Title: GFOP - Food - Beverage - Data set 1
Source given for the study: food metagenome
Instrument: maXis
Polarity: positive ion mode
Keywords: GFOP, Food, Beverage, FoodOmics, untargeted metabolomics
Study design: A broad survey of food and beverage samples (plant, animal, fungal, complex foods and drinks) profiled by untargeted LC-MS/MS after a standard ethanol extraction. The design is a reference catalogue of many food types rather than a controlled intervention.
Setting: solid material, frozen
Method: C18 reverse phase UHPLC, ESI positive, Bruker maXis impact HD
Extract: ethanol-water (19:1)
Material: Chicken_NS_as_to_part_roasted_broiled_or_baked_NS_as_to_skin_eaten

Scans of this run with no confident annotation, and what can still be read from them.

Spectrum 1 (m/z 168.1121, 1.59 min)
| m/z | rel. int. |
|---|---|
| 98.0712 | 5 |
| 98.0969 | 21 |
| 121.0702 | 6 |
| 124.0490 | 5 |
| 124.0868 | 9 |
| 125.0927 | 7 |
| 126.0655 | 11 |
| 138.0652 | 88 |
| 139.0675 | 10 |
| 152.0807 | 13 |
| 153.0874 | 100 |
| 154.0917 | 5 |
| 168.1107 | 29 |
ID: Likely formula C8H13N3O ([M+H]+, ion C8H14N3O+). A better scan would help confirm this. Estimated probability 0.92.
Annotated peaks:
- 98.0712 C4H8N3+ loss of C4H6O
- 98.0969 C6H12N+ loss of C2H2N2O
- 124.0490 C5H6N3O+ loss of C3H8
- 124.0868 C6H10N3+ loss of C2H4O
- 126.0655 C5H8N3O+ loss of C3H6
- 138.0652 C6H8N3O+ loss of C2H6
- 152.0807 C7H10N3O+ loss of CH4
- 168.1107 C8H14N3O+ precursor

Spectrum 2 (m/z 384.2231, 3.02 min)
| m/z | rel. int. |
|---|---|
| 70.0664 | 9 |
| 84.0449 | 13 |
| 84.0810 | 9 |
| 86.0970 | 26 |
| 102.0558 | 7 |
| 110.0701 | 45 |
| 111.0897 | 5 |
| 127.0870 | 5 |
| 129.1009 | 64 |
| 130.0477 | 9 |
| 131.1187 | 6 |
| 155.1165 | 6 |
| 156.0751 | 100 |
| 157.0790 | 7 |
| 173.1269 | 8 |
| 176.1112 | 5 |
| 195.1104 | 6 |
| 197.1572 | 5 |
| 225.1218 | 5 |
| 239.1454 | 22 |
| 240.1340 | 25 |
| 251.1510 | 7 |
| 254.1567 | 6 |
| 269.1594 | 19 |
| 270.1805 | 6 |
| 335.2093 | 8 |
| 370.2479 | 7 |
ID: Likely formula C17H29N5O5 ([M+H]+, ion C17H30N5O5+). Estimated probability 0.83.
Annotated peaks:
- 70.0664 C4H8N+
- 84.0449 C4H6NO+
- 84.0810 C5H10N+
- 86.0970 C5H12N+
- 102.0558 C4H8NO2+
- 110.0701 C5H8N3+
- 111.0897 C6H11N2+
- 127.0870 C6H11N2O+
- 129.1009 C6H13N2O+
- 131.1187 C6H15N2O+
- 155.1165 C8H15N2O+
- 156.0751 C6H10N3O2+
- 173.1269 C8H17N2O2+
- 176.1112 C5H14N5O2+
- 195.1104 C10H15N2O2+ loss of C7H15N3O3
- 225.1218 C11H17N2O3+ loss of C6H13N3O2
- 251.1510 C12H19N4O2+ loss of C5H11NO3
- 269.1594 C12H21N4O3+ loss of C5H9NO2
- 270.1805 C13H24N3O3+ loss of C4H6N2O2
Chance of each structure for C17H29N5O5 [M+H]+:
- 0.14 CC(C)CC(NC(=O)C(N)C(C)CO)C(=O)NC(Cc1cnc[nH]1)C(=O)O (in silico)
- 0.04 CCC(C)C(NC(=O)C(N)C(C)CO)C(=O)NC(Cc1cnc[nH]1)C(=O)O (in silico)
- 0.82 not listed

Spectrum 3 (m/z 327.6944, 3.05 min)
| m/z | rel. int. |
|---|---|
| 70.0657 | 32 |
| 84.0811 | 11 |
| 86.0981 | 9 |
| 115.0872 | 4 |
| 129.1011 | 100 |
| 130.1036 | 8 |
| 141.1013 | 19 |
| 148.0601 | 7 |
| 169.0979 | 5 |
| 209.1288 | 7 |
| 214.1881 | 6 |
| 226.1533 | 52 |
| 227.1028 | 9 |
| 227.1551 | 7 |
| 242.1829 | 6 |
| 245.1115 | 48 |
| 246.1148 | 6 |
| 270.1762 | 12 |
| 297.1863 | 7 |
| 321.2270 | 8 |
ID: By mass alone: 84.0811 C5H10N+, 70.0657 C4H8N+. Formula: undetermined. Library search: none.

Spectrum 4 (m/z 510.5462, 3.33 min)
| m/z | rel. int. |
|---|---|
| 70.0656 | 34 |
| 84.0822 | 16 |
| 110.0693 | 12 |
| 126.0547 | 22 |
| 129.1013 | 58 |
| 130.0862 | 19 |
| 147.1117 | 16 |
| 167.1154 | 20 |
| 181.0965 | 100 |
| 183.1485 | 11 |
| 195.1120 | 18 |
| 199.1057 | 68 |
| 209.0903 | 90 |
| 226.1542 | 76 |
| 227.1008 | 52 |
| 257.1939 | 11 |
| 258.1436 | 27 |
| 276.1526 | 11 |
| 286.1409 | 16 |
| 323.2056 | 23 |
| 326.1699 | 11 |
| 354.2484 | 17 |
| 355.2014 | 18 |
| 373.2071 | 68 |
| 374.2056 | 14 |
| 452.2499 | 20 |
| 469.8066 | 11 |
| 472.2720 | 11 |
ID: By mass alone: 70.0656 C4H8N+. Formula: undetermined. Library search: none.

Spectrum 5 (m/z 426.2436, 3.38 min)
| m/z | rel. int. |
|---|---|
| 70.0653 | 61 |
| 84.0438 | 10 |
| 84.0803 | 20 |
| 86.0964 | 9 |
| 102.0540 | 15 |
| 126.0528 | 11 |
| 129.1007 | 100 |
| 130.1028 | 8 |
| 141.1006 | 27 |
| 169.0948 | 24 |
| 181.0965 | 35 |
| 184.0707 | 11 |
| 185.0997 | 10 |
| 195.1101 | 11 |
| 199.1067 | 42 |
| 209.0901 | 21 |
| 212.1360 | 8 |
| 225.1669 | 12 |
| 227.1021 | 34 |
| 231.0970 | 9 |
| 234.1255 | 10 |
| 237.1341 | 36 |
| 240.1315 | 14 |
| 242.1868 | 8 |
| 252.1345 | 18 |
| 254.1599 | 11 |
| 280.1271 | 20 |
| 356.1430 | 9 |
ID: By mass alone: 102.0540 C4H8NO2+, 86.0964 C5H12N+, 84.0803 C5H10N+, 70.0653 C4H8N+. Formula: undetermined. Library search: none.

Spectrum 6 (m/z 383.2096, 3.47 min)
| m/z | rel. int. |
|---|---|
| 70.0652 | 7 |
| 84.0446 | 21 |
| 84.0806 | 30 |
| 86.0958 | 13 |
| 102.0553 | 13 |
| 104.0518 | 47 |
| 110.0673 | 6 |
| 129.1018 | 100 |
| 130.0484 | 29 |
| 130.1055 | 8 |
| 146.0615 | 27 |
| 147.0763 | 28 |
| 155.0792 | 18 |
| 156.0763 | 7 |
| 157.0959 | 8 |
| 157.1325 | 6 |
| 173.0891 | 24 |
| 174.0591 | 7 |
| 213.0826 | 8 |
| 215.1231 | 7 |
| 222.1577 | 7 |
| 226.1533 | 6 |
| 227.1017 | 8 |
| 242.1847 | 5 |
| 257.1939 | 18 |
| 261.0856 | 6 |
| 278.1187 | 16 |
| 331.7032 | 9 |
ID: By mass alone: 102.0553 C4H8NO2+, 86.0958 C5H12N+, 84.0806 C5H10N+, 84.0446 C4H6NO+, 70.0652 C4H8N+. Formula: undetermined. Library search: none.
